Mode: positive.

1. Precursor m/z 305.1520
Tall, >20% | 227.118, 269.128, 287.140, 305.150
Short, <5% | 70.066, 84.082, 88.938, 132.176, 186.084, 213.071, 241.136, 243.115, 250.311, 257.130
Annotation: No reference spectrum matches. Formula: undetermined. Fragments with one fitting formula: 84.082 C5H10N+, 70.066 C4H8N+. Observed at 17.1 min.

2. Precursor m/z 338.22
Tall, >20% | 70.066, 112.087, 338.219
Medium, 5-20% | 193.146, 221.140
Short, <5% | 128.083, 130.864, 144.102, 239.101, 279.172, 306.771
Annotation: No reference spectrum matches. Formula: undetermined. Fragments with one fitting formula: 70.066 C4H8N+. Often a marker: 70.066 (proline immonium); isomers are possible. Observed at 17.1 min.

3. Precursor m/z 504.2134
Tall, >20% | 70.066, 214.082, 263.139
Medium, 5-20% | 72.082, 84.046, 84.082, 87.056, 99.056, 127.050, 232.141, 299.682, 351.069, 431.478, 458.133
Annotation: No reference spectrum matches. Formula: undetermined. Fragments with one fitting formula: 99.056 C4H7N2O+, 87.056 C3H7N2O+, 84.082 C5H10N+, 84.046 C4H6NO+, 72.082 C4H10N+, 70.066 C4H8N+. Often a marker: 70.066 (proline immonium); isomers are possible. Observed at 17.1 min.

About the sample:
Sample origin: Streptomyces coelicolor
MS platform: Diones UltiMate 3000
Preparation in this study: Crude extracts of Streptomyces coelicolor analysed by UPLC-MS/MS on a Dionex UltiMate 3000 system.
Study: Streptomyces data August 2019
